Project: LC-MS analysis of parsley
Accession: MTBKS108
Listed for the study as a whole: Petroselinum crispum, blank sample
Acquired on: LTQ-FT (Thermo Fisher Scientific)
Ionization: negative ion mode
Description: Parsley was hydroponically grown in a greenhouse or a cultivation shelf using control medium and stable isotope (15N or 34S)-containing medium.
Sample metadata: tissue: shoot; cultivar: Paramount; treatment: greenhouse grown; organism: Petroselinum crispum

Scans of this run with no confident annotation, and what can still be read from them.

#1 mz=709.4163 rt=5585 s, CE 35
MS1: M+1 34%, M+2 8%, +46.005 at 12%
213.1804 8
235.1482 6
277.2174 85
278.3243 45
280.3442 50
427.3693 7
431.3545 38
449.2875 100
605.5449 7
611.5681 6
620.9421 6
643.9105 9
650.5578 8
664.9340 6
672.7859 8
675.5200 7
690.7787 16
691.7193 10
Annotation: Tentative composition C38H61O12-.

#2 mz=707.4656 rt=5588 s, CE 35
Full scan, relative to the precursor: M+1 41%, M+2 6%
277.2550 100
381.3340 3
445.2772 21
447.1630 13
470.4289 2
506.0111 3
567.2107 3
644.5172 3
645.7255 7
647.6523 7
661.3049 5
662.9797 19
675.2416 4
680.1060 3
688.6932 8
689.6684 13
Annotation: Tentatively CCC=CCC=CCC=CCCCCCCCC(=O)OC(COC(=O)CCCCCCCC=CCC=CCCCCC)COP(=O)(O)OC or a related isomer (C40H69O8P, [M-H]-). This scan alone may not settle the call. (p = 0.69).
Annotated peaks: 277.2550 = C19H33O-
Chance of each structure for C40H69O8P [M-H]-: CCC=CCC=CCC=CCCCCCCCC(=O)OC(COC(=O)CCCCCCCC=CCC=CCCCC)COP(=O)(O)OCC (0.09); CCC=CCC=CCC=CCCCCCCCC(=O)OC(COC(=O)CCCCCCCC=CCC=CCCCCC)COP(=O)(O)OC (0.04); none of these (0.87)

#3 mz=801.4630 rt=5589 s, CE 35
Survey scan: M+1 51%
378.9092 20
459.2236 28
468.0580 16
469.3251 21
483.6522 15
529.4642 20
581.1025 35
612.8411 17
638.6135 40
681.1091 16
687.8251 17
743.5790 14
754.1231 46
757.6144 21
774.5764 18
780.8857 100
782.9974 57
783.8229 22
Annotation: Tentative composition C41H69O15-. This scan alone may not settle the call. Much of the strong signal is not assigned to this ion.

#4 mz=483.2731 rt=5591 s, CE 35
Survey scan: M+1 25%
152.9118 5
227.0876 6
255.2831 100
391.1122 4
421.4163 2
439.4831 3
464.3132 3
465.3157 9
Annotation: Tentative composition C22H44O9P-. Much of the strong signal is not assigned to this ion.

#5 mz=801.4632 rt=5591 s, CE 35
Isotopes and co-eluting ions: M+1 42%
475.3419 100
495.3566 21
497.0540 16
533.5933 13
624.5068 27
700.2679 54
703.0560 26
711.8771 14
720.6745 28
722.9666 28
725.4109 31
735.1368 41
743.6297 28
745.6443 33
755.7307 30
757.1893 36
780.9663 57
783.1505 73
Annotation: Tentative composition C41H69O15-. Much of the strong signal is not assigned to this ion.

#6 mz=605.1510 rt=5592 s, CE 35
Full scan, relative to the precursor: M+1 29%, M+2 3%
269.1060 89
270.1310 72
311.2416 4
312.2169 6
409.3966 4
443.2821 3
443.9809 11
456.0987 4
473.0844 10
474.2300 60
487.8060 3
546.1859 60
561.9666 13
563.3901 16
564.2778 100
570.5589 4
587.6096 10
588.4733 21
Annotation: Tentative composition C28H29O15-. This scan alone may not settle the call. Much of the strong signal is not assigned to this ion.

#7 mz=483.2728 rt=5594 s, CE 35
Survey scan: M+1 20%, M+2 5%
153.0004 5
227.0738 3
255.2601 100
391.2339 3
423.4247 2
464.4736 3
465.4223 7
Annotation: Tentative composition C22H44O9P-. This scan alone may not settle the call. Much of the strong signal is not assigned to this ion.

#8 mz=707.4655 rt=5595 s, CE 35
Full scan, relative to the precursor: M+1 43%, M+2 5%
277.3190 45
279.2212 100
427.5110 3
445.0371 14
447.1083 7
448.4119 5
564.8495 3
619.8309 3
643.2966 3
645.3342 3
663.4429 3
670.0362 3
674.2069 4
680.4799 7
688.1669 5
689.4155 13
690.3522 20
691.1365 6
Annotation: Tentative composition C40H68O8P-. This scan alone may not settle the call. Much of the strong signal is not assigned to this ion.

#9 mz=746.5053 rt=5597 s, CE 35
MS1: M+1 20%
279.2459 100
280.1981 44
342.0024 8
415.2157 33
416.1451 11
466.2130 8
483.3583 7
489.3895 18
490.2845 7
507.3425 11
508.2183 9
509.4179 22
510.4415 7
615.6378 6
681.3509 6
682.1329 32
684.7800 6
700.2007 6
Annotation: Tentative composition C40H74O10P-. The selected precursor is its M+1 isotope peak.

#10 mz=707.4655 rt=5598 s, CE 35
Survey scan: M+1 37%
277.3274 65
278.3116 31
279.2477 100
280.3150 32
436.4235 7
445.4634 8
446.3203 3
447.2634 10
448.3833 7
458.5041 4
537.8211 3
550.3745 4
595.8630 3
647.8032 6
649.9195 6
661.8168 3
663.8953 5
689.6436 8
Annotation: Tentative composition C40H68O8P-. This scan alone may not settle the call.

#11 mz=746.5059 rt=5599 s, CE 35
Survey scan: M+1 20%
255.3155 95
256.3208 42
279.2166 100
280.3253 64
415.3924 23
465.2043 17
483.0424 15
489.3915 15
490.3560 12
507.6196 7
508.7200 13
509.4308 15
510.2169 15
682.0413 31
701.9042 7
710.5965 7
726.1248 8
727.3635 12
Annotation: Tentative composition C40H74O10P-. The selected precursor is its M+1 isotope peak.

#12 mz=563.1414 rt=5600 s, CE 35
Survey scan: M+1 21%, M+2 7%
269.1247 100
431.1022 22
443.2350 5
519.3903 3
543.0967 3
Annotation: Composition C26H27O14-; not identified further. This scan alone may not settle the call.

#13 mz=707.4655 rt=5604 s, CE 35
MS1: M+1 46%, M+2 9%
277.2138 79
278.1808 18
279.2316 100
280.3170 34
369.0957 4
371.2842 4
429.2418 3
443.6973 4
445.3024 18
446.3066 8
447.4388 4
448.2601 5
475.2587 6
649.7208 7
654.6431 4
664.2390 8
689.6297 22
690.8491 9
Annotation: Composition C40H68O8P-; not identified further. Much of the strong signal is not assigned to this ion.

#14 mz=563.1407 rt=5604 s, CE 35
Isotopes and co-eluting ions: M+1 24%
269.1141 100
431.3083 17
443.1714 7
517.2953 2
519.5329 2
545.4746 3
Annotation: Composition C26H27O14-; not identified further. This scan alone may not settle the call. Much of the strong signal is not assigned to this ion.

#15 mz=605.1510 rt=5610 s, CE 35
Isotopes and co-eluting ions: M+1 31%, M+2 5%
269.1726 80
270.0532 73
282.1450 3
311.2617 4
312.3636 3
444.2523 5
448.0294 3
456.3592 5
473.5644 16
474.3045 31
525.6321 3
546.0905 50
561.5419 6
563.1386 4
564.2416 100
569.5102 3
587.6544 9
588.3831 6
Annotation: Tentative composition C28H29O15-. Much of the strong signal is not assigned to this ion.

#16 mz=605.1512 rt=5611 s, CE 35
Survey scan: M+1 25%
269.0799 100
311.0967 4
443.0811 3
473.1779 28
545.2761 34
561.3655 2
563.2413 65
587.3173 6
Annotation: Composition C28H29O15-; not identified further. This scan alone may not settle the call.

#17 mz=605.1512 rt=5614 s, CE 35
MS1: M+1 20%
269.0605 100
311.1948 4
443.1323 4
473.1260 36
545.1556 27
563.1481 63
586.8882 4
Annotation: Composition C28H29O15-; not identified further. This scan alone may not settle the call. (p = 0.90).
Annotated peaks: 473.1260 = C27H21O8-

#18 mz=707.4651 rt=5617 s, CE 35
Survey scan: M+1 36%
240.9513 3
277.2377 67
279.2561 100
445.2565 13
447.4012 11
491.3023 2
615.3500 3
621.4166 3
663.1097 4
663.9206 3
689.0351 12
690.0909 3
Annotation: Tentative composition C38H69NaO8P-. Another ion of the same compound would help confirm this. Much of the strong signal is not assigned to this ion.

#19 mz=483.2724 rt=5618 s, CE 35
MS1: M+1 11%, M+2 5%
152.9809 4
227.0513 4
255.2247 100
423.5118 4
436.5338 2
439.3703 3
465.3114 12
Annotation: A weak lead: LPG 16:0, C22H45O9P, [M-H]-. This scan alone may not settle the call. (p = 0.69)

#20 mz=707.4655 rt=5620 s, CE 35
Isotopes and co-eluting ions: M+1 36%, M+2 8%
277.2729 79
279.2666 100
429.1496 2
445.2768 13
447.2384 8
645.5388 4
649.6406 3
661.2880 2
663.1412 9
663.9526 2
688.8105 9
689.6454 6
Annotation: Tentatively CCCCCC=CCC=CCCCCCCCC(=O)OC(COC(=O)CCCCCCCCCCCCCCC)COP(=O)(O)OC or a related isomer (C38H71O8P, [M+Na-2H]-). Another ion of the same compound would help confirm this. (p = 0.59).
Annotated peaks: 279.2666 = C17H36NaO-

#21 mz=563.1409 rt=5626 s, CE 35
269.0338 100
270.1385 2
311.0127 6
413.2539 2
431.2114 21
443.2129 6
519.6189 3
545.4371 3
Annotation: Tentative composition C26H27O14-. Much of the strong signal is not assigned to this ion. The spectrum may be mixed.

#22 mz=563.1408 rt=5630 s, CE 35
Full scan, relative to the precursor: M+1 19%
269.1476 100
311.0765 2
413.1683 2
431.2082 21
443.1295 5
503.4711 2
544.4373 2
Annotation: Tentative composition C26H27O14-. This scan alone may not settle the call. Much of the strong signal is not assigned to this ion.

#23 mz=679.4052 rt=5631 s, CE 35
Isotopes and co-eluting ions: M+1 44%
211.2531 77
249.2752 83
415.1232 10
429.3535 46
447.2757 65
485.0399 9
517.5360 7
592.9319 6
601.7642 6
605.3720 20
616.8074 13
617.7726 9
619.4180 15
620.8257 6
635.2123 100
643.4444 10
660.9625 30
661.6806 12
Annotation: Tentative composition C37H59O11-. Much of the strong signal is not assigned to this ion.

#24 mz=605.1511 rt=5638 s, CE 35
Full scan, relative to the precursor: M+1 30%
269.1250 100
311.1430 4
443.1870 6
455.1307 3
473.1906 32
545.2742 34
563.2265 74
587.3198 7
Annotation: Tentative composition C28H29O15-. This scan alone may not settle the call. Much of the strong signal is not assigned to this ion.

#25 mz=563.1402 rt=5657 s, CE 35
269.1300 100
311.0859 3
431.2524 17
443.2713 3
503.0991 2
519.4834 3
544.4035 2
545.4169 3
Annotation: Composition C26H27O14-; not identified further. This scan alone may not settle the call. Much of the strong signal is not assigned to this ion. The spectrum may be mixed.
